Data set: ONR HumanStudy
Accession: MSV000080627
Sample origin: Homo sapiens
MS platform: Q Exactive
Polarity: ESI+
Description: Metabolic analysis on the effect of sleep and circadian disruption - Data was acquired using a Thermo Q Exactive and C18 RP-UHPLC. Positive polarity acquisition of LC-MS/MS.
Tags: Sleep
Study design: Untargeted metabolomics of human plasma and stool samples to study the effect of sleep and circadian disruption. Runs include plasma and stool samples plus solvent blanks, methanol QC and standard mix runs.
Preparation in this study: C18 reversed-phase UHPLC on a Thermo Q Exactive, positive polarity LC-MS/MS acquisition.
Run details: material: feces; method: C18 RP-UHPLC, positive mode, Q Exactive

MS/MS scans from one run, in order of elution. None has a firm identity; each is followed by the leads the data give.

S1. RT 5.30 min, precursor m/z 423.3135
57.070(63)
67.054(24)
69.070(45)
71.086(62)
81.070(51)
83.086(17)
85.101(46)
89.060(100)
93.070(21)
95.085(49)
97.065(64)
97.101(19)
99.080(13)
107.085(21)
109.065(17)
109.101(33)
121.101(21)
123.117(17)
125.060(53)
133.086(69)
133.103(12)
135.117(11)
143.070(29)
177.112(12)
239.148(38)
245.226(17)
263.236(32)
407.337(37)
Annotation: Tentative composition C25H43O5+. A better scan would help confirm this.
Fragment ions: 263.236 C18H31O+; 245.226 C18H29+; 143.070 C7H11O3+; 135.117 C10H15+; 125.060 C7H9O2+; 123.117 C9H15+; 109.101 C8H13+; 109.065 C7H9O+; 107.085 C8H11+; 99.080 C6H11O+; 97.101 C7H13+; 97.065 C6H9O+; 95.085 C7H11+; 93.070 C7H9+; 85.101 C6H13+; 83.086 C6H11+; 81.070 C6H9+; 71.086 C5H11+; 69.070 C5H9+; 67.054 C5H7+; 57.070 C4H9+

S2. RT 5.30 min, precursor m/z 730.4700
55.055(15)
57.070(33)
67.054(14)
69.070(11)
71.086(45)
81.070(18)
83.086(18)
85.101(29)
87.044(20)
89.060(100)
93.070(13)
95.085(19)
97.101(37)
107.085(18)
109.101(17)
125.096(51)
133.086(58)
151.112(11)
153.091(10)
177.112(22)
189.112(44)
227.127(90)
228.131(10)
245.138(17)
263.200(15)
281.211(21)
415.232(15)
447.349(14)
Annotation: Tentative composition C36H69NNaO12+. This ion alone may not settle the call.
Fragment ions: 245.138 C12H21O5+; 227.127 C12H19O4+; 189.112 C9H17O4+; 177.112 C8H17O4+; 153.091 C9H13O2+; 151.112 C10H15O+; 133.086 C6H13O3+; 109.101 C8H13+; 107.085 C8H11+; 97.101 C7H13+; 95.085 C7H11+; 93.070 C7H9+; 89.060 C4H9O2+; 87.044 C4H7O2+; 85.101 C6H13+; 83.086 C6H11+; 81.070 C6H9+; 71.086 C5H11+; 69.070 C5H9+; 67.054 C5H7+; 57.070 C4H9+; 55.055 C4H7+

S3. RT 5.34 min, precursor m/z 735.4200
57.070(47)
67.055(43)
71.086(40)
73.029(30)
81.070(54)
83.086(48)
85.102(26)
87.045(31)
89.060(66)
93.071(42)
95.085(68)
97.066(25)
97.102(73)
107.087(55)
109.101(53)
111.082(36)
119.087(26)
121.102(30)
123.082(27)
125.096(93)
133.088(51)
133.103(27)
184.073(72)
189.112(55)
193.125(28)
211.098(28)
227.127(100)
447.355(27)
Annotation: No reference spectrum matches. No formula scored well. By mass alone: 119.087 C9H11+, 111.082 C7H11O+, 109.101 C8H13+, 97.102 C7H13+, 97.066 C6H9O+, 95.085 C7H11+, 93.071 C7H9+, 89.060 C4H9O2+, 87.045 C4H7O2+, 85.102 C6H13+, 83.086 C6H11+, 81.070 C6H9+, 73.029 C3H5O2+, 71.086 C5H11+, 67.055 C5H7+, 57.070 C4H9+.

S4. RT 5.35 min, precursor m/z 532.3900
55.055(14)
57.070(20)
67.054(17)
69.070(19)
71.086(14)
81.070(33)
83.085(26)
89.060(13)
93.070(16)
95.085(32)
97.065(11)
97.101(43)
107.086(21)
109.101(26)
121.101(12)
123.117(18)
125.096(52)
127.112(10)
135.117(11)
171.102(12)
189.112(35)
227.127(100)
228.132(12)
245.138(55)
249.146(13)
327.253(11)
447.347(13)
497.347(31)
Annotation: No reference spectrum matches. No formula scored well. By mass alone: 135.117 C10H15+, 123.117 C9H15+, 109.101 C8H13+, 107.086 C8H11+, 97.101 C7H13+, 95.085 C7H11+, 93.070 C7H9+, 89.060 C4H9O2+, 83.085 C6H11+, 81.070 C6H9+, 71.086 C5H11+, 69.070 C5H9+, 67.054 C5H7+, 57.070 C4H9+, 55.055 C4H7+.

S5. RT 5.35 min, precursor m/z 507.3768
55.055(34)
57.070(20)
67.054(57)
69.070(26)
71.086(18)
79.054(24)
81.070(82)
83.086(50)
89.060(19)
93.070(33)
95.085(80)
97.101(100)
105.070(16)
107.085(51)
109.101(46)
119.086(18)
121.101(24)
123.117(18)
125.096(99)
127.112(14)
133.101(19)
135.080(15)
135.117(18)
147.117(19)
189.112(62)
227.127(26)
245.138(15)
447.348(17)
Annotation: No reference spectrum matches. No formula scored well. By mass alone: 147.117 C11H15+, 135.117 C10H15+, 133.101 C10H13+, 123.117 C9H15+, 119.086 C9H11+, 109.101 C8H13+, 107.085 C8H11+, 105.070 C8H9+, 97.101 C7H13+, 95.085 C7H11+, 93.070 C7H9+, 89.060 C4H9O2+, 83.086 C6H11+, 81.070 C6H9+, 79.054 C6H7+, 71.086 C5H11+, 69.070 C5H9+, 67.054 C5H7+, 57.070 C4H9+, 55.055 C4H7+.

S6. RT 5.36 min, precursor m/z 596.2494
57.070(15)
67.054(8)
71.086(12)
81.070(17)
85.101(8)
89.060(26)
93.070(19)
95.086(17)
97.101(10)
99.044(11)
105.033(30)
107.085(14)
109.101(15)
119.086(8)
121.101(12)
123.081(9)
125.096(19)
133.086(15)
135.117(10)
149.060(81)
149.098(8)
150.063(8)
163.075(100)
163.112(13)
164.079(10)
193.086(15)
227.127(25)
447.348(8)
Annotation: Ion C32H38NO10+, likely [M+NH4]+ of C32H34O10; structure open. A better scan would help confirm this.
Fragment ions: 227.127 C12H19O4+; 193.086 C11H13O3+; 163.112 C11H15O+; 163.075 C10H11O2+; 149.060 C9H9O2+; 135.117 C10H15+; 133.086 C6H13O3+; 119.086 C9H11+; 109.101 C8H13+; 107.085 C8H11+; 105.033 C7H5O+; 99.044 C5H7O2+; 97.101 C7H13+; 95.086 C7H11+; 93.070 C7H9+; 89.060 C4H9O2+; 85.101 C6H13+; 81.070 C6H9+; 71.086 C5H11+; 67.054 C5H7+; 57.070 C4H9+

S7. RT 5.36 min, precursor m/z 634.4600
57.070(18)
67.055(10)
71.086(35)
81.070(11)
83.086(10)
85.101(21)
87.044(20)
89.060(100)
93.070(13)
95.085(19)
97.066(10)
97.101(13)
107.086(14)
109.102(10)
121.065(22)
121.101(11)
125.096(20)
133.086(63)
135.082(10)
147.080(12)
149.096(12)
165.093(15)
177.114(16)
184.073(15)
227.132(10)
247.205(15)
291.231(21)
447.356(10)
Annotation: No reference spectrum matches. No formula scored well. By mass alone: 109.102 C8H13+, 107.086 C8H11+, 97.101 C7H13+, 97.066 C6H9O+, 95.085 C7H11+, 93.070 C7H9+, 89.060 C4H9O2+, 87.044 C4H7O2+, 85.101 C6H13+, 83.086 C6H11+, 81.070 C6H9+, 71.086 C5H11+, 67.055 C5H7+, 57.070 C4H9+.

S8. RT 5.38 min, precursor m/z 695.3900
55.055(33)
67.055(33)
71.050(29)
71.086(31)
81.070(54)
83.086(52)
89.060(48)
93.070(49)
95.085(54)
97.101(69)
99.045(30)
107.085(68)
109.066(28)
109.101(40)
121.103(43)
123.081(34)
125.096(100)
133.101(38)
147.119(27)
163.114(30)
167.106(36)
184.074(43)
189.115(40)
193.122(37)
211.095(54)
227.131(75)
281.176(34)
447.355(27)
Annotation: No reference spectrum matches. No formula scored well. By mass alone: 133.101 C10H13+, 109.101 C8H13+, 107.085 C8H11+, 99.045 C5H7O2+, 97.101 C7H13+, 95.085 C7H11+, 93.070 C7H9+, 89.060 C4H9O2+, 83.086 C6H11+, 81.070 C6H9+, 71.086 C5H11+, 71.050 C4H7O+, 67.055 C5H7+, 55.055 C4H7+.

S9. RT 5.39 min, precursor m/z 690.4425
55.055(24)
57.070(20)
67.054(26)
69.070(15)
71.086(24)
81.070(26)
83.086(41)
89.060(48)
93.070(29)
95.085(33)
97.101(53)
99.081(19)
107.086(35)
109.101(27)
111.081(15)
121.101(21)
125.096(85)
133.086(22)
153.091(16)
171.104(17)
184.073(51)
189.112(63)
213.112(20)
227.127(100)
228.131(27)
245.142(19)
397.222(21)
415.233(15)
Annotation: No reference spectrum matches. Ranked ion formulas (unconfirmed): C35H64NO12+ (score 0.19, explains 96%). By mass alone: 109.101 C8H13+, 107.086 C8H11+, 99.081 C6H11O+, 97.101 C7H13+, 95.085 C7H11+, 93.070 C7H9+, 89.060 C4H9O2+, 83.086 C6H11+, 81.070 C6H9+, 71.086 C5H11+, 69.070 C5H9+, 67.054 C5H7+, 57.070 C4H9+, 55.055 C4H7+.

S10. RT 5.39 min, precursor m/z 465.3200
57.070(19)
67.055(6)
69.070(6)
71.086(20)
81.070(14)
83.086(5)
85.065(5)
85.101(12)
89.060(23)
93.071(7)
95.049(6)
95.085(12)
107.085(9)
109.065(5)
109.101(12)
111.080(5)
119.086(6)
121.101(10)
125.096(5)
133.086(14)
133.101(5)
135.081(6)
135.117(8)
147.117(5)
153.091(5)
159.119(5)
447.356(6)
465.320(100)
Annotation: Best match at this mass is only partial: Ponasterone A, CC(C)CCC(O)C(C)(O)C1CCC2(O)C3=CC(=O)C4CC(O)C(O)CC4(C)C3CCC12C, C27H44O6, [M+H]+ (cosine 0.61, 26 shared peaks). Ranked ion formulas (unconfirmed): C27H45O6+ (score 0.55, explains 96%). If right, neutral C27H44O6, [M+H]+. Under C27H45O6+: peaks explained: 153.091 C9H13O2+, 147.117 C11H15+, 135.117 C10H15+, 135.081 C9H11O+, 133.101 C10H13+, 119.086 C9H11+, 111.080 C7H11O+, 109.101 C8H13+, 109.065 C7H9O+, 107.085 C8H11+, 95.085 C7H11+, 95.049 C6H7O+, 93.071 C7H9+, 85.101 C6H13+, 85.065 C5H9O+, 83.086 C6H11+, 81.070 C6H9+, 71.086 C5H11+, 69.070 C5H9+, 67.055 C5H7+, 57.070 C4H9+.

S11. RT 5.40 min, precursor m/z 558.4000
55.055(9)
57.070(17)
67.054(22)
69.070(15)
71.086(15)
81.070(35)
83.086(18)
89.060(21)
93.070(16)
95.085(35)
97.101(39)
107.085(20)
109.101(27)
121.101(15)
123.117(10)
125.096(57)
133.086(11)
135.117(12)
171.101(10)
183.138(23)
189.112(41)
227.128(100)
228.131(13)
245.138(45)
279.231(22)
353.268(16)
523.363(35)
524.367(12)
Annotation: Tentative composition C30H56NO8+.
Fragment ions: 523.363 C30H51O7+; 353.268 C21H37O4+; 279.231 C18H31O2+; 245.138 C12H21O5+; 227.128 C12H19O4+; 189.112 C9H17O4+; 183.138 C11H19O2+; 171.101 C9H15O3+; 135.117 C10H15+; 123.117 C9H15+; 109.101 C8H13+; 107.085 C8H11+; 97.101 C7H13+; 95.085 C7H11+; 93.070 C7H9+; 83.086 C6H11+; 81.070 C6H9+; 71.086 C5H11+; 69.070 C5H9+; 67.054 C5H7+; 57.070 C4H9+; 55.055 C4H7+

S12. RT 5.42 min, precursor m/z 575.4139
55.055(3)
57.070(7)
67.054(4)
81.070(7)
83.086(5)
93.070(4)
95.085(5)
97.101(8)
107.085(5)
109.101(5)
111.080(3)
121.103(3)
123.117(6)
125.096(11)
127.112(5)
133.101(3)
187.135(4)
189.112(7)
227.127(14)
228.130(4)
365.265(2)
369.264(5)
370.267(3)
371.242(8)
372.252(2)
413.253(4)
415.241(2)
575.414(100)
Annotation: Tentative composition C29H60NaO9+. This ion alone may not settle the call.
Fragment ions: 575.414 C29H60NaO9+ (precursor); 371.242 C18H36NaO6+; 369.264 C19H38NaO5+; 227.127 C12H19O4+; 189.112 C9H17O4+; 133.101 C10H13+; 127.112 C8H15O+; 123.117 C9H15+; 111.080 C7H11O+; 109.101 C8H13+; 107.085 C8H11+; 97.101 C7H13+; 95.085 C7H11+; 93.070 C7H9+; 83.086 C6H11+; 81.070 C6H9+; 67.054 C5H7+; 57.070 C4H9+; 55.055 C4H7+

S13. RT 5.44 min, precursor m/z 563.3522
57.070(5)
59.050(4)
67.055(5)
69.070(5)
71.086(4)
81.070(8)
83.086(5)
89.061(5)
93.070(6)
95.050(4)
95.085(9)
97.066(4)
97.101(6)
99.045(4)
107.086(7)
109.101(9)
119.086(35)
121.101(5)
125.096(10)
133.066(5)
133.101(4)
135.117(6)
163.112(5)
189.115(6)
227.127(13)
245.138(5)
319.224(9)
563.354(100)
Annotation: Tentative composition C30H52NaO8+. This ion alone may not settle the call.
Fragment ions: 563.354 C30H52NaO8+ (precursor); 319.224 C18H32NaO3+; 227.127 C12H19O4+; 163.112 C11H15O+; 135.117 C10H15+; 133.101 C10H13+; 119.086 C9H11+; 109.101 C8H13+; 107.086 C8H11+; 99.045 C5H7O2+; 97.101 C7H13+; 97.066 C6H9O+; 95.085 C7H11+; 95.050 C6H7O+; 93.070 C7H9+; 83.086 C6H11+; 81.070 C6H9+; 71.086 C5H11+; 69.070 C5H9+; 67.055 C5H7+; 59.050 C3H7O+; 57.070 C4H9+

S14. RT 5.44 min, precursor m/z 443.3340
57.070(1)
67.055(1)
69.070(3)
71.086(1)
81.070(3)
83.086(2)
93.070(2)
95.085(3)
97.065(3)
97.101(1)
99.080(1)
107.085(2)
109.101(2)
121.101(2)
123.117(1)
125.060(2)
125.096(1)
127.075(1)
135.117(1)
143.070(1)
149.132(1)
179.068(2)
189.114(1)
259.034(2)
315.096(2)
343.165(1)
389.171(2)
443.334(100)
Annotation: Ion C23H48NaO6+, likely [M+Na]+ of C23H48O6; structure open. Class: Organooxygen compounds. This ion alone may not settle the call.
Fragment ions: 443.334 C23H48NaO6+ (precursor); 149.132 C11H17+; 143.070 C7H11O3+; 135.117 C10H15+; 127.075 C7H11O2+; 125.060 C7H9O2+; 123.117 C9H15+; 109.101 C8H13+; 107.085 C8H11+; 99.080 C6H11O+; 97.101 C7H13+; 97.065 C6H9O+; 95.085 C7H11+; 93.070 C7H9+; 83.086 C6H11+; 81.070 C6H9+; 71.086 C5H11+; 69.070 C5H9+; 67.055 C5H7+; 57.070 C4H9+

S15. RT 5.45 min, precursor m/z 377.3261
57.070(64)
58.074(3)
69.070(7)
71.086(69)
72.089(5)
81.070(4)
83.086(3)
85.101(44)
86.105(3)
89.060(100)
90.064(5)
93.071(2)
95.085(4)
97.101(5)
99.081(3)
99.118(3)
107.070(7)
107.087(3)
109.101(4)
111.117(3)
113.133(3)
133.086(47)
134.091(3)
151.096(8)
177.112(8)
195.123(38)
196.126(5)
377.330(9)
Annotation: Tentatively 2-[2-[2-(2-tridecoxyethoxy)ethoxy]ethoxy]ethanol, CCCCCCCCCCCCCOCCOCCOCCOCCO or a related isomer (C21H44O5, [M+H]+). Class: Organooxygen compounds.
Fragment ions: 377.330 C21H45O5+ (precursor); 195.123 C8H19O5+; 151.096 C6H15O4+; 109.101 C8H13+; 107.070 C4H11O3+; 97.101 C7H13+; 95.085 C7H11+; 85.101 C6H13+; 81.070 C6H9+; 71.086 C5H11+; 69.070 C5H9+; 57.070 C4H9+
Possible structures for C21H44O5 [M+H]+ (probability): 2-[2-[2-(2-tridecoxyethoxy)ethoxy]ethoxy]ethanol, CCCCCCCCCCCCCOCCOCCOCCOCCO (57%); not listed (43%)

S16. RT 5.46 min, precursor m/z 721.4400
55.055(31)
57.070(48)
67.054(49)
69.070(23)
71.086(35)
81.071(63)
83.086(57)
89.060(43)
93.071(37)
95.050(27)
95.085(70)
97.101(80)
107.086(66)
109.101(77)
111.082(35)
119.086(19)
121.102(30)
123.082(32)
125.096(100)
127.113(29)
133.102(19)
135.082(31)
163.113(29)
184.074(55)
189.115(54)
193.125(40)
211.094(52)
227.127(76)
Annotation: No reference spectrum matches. No formula scored well. By mass alone: 133.102 C10H13+, 119.086 C9H11+, 109.101 C8H13+, 107.086 C8H11+, 97.101 C7H13+, 95.085 C7H11+, 95.050 C6H7O+, 93.071 C7H9+, 89.060 C4H9O2+, 83.086 C6H11+, 81.071 C6H9+, 71.086 C5H11+, 69.070 C5H9+, 67.054 C5H7+, 57.070 C4H9+, 55.055 C4H7+.

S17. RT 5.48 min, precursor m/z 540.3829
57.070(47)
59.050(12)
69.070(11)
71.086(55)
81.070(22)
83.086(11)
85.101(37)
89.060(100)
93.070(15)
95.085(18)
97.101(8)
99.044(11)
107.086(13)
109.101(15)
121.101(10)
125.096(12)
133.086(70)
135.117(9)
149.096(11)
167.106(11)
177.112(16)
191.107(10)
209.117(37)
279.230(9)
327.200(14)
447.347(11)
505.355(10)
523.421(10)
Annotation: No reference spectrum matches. No formula scored well. By mass alone: 135.117 C10H15+, 109.101 C8H13+, 107.086 C8H11+, 97.101 C7H13+, 95.085 C7H11+, 93.070 C7H9+, 89.060 C4H9O2+, 85.101 C6H13+, 83.086 C6H11+, 81.070 C6H9+, 71.086 C5H11+, 69.070 C5H9+, 59.050 C3H7O+, 57.070 C4H9+.

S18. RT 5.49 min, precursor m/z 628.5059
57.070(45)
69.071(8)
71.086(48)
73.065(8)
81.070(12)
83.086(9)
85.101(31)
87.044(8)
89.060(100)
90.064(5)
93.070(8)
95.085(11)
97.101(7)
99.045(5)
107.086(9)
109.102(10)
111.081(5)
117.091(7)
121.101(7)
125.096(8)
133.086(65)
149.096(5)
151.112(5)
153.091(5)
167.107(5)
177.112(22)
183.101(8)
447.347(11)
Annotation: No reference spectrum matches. No formula scored well. By mass alone: 107.086 C8H11+, 99.045 C5H7O2+, 97.101 C7H13+, 95.085 C7H11+, 93.070 C7H9+, 89.060 C4H9O2+, 87.044 C4H7O2+, 85.101 C6H13+, 83.086 C6H11+, 81.070 C6H9+, 71.086 C5H11+, 69.071 C5H9+, 57.070 C4H9+.

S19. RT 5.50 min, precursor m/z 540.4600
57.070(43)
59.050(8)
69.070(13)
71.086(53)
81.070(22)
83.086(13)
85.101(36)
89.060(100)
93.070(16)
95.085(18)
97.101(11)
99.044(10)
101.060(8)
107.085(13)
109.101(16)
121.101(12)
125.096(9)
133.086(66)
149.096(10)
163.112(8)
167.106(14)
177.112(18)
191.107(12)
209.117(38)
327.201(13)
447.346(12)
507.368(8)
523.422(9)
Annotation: Tentative composition C32H62NO5+. The call may need more than this one scan.
Fragment ions: 209.117 C12H17O3+; 191.107 C12H15O2+; 167.106 C10H15O2+; 163.112 C11H15O+; 149.096 C10H13O+; 109.101 C8H13+; 107.085 C8H11+; 101.060 C5H9O2+; 99.044 C5H7O2+; 97.101 C7H13+; 95.085 C7H11+; 93.070 C7H9+; 85.101 C6H13+; 83.086 C6H11+; 81.070 C6H9+; 71.086 C5H11+; 69.070 C5H9+; 59.050 C3H7O+; 57.070 C4H9+
